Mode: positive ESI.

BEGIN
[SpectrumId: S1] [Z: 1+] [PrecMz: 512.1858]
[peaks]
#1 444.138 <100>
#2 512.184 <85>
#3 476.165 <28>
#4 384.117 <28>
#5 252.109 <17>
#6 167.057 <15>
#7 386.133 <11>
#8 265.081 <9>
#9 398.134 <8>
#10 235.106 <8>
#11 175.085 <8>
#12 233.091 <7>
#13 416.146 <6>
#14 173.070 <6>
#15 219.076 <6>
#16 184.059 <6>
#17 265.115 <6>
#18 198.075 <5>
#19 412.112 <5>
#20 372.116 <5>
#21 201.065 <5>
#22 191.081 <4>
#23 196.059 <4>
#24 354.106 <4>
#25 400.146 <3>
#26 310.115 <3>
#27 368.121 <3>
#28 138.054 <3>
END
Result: Probably not a sample metabolite as such: calcium adduct ion, CaC18H36N2O12+. Confidence 0.55. Retention time: 153 s.

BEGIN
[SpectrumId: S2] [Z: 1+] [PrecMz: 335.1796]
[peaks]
#1 138.054 <100> "C7H8NO2+ (loss of C7H19NO5)"
#2 186.075 <44> "C8H12NO4+ (loss of C6H15NO3)"
#3 168.065 <38> "C8H10NO3+ (loss of C6H17NO4)"
#4 290.122 <33> "C12H20NO7+ (loss of C2H7N)"
#5 144.065 <21> "C6H10NO3+ (loss of C8H17NO4)"
#6 126.054 <20> "C6H8NO2+"
#7 317.147 <6>
#8 98.060 <5> "C5H8NO+"
#9 317.112 <5>
#10 96.044 <3>
#11 289.116 <3>
#12 86.060 <3>
#13 111.043 <3>
#14 303.129 <3>
#15 158.080 <3>
#16 84.044 <3>
#17 128.070 <2>
#18 125.059 <2>
#19 83.049 <2>
#20 275.138 <2>
END
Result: Best ion formula, uncertain: C14H27N2O7+. Likely class: Organooxygen compounds. Confidence 0.77. Retention time: 153 s.

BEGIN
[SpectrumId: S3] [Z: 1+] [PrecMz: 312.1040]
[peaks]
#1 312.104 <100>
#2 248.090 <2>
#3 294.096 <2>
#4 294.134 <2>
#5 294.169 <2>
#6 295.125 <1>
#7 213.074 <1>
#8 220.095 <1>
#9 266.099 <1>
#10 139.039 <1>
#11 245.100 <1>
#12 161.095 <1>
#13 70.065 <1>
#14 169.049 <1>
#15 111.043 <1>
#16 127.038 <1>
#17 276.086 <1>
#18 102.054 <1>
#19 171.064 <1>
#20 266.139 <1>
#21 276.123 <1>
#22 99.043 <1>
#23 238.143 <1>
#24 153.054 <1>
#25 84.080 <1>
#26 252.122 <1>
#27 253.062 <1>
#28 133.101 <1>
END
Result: Best ion formula, uncertain: C12H19NNaO7+. Another ion of the same compound would help confirm this. Retention time: 154 s.

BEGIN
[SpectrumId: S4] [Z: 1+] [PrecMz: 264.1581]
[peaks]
#1 264.158 <100> "C15H22NO3+ precursor"
#2 190.122 <9> "C12H16NO+ (loss of C3H6O2)"
#3 232.115 <7>
#4 246.110 <5>
#5 132.080 <4> "C9H10N+ (loss of C6H12O3)"
#6 247.106 <3>
#7 246.132 <3>
#8 182.080 <3> "C9H12NO3+ (loss of C6H10)"
#9 126.054 <3> "C6H8NO2+ (loss of C9H14O)"
#10 204.101 <2> "C12H14NO2+ (loss of C3H8O)"
#11 158.059 <2>
#12 140.070 <2> "C7H10NO2+ (loss of C8H12O)"
#13 175.086 <2>
#14 246.150 <2>
#15 172.096 <2> "C8H14NO3+ (loss of C7H8)"
#16 218.116 <2> "C13H16NO2+ (loss of C2H6O)"
#17 150.054 <2> "C8H8NO2+ (loss of C7H14O)"
#18 220.130 <2>
#19 146.059 <2> "C9H8NO+ (loss of C6H14O2)"
#20 246.073 <1>
#21 176.069 <1> "C10H10NO2+ (loss of C5H12O)"
#22 119.070 <1> "C5H11O3+ (loss of C10H11N)"
#23 204.137 <1> "C13H18NO+ (loss of C2H4O2)"
#24 232.095 <1>
#25 84.044 <1> "C4H6NO+ (loss of C11H16O2)"
#26 214.106 <1>
#27 59.049 <1> "C3H7O+"
#28 87.044 <1> "C4H7O2+ (loss of C11H15NO)"
END
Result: Likely formula C15H21NO3 ([M+H]+, ion C15H22NO3+). Confidence 0.78. Retention time: 155 s.

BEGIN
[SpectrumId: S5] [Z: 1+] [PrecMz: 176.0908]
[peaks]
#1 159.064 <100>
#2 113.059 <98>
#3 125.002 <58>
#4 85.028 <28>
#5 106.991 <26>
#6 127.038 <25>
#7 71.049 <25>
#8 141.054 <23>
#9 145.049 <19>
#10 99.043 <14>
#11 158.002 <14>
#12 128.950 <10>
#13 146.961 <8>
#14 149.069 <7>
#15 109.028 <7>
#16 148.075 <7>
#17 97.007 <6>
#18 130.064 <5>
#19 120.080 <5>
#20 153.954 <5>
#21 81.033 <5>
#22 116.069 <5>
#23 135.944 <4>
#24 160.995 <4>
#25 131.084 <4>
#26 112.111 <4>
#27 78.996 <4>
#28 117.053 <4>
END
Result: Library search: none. No formula scored well. Mass differences fit NH3 to 159.064, CH5N to 145.049, H2O + NH3 to 141.054, C3H9NO2 to 85.028. Fragments with one fitting formula: 159.064 C7H11O4+, 145.049 C6H9O4+, 113.059 C6H9O2+, 99.043 C5H7O2+, 85.028 C4H5O2+, 71.049 C4H7O+. Retention time: 155 s.

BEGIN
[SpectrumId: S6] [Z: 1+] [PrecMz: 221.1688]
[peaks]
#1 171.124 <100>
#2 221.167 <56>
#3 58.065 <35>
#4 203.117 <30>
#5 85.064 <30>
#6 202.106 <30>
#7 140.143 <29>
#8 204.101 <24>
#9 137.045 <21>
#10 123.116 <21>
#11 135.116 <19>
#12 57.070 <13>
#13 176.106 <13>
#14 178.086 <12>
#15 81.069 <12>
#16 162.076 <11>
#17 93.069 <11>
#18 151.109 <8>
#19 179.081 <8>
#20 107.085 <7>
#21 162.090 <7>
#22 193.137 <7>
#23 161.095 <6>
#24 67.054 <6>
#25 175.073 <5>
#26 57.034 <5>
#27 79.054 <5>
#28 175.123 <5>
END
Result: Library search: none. No formula scored well. Fragments with one fitting formula: 58.065 C3H8N+, 57.070 C4H9+. Retention time: 155 s.

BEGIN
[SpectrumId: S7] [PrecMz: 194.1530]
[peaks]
#1 194.153 <100> "C12H20NO+ precursor"
#2 162.090 <18>
#3 134.096 <6> "C9H12N+ (loss of C3H8O)"
#4 176.142 <6> "C12H18N+ (loss of H2O)"
#5 106.065 <5> "C7H8N+ (loss of C5H12O)"
#6 109.101 <4> "C8H13+ (loss of C4H7NO)"
#7 135.043 <4>
#8 80.049 <3> "C5H6N+ (loss of C7H14O)"
#9 71.049 <3> "C4H7O+ (loss of C8H13N)"
#10 89.059 <3>
#11 108.080 <3> "C7H10N+ (loss of C5H10O)"
#12 151.111 <3> "C10H15O+ (loss of C2H5N)"
#13 176.106 <3>
#14 124.111 <3> "C8H14N+ (loss of C4H6O)"
#15 177.101 <2>
#16 68.049 <2> "C4H6N+ (loss of C8H14O)"
#17 127.111 <2> "C8H15O+ (loss of C4H5N)"
#18 162.054 <2>
#19 176.069 <1>
#20 177.125 <1>
#21 167.070 <1>
#22 136.075 <1> "C8H10NO+ (loss of C4H10)"
#23 67.053 <1> "C5H7+ (loss of C7H13NO)"
#24 152.106 <1> "C9H14NO+ (loss of C3H6)"
#25 120.080 <1> "C8H10N+ (loss of C4H10O)"
#26 58.065 <1> "C3H8N+ (loss of C9H12O)"
#27 170.972 <1>
#28 165.126 <1> "C11H17O+ (loss of CH3N)"
END
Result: Likely formula C12H19NO ([M+H]+, ion C12H20NO+). Confidence 0.89. Retention time: 155 s.

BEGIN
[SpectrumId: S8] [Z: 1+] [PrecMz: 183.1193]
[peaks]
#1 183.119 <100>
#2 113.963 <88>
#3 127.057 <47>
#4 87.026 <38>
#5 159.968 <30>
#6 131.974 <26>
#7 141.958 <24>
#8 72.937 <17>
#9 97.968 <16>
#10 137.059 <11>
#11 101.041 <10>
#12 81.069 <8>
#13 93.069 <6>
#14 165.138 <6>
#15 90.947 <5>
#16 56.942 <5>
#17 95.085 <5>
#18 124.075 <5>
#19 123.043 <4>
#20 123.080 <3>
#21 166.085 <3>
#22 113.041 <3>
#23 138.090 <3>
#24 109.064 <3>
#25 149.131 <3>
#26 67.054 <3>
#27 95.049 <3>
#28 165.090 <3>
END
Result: Best ion formula, uncertain: C11H19S+. A better scan would help confirm this. Some main peaks are unassigned, so the spectrum may be mixed. Retention time: 156 s.

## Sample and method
Source given for the study: environmental samples
Method: laboratory 30
Material: algae extract 15% in marine DOM
Extract: PPL solid-phase extraction
Dataset: DOM LC-MS/MS Interlab Comparison 2020 COMPILED Dataset
MassIVE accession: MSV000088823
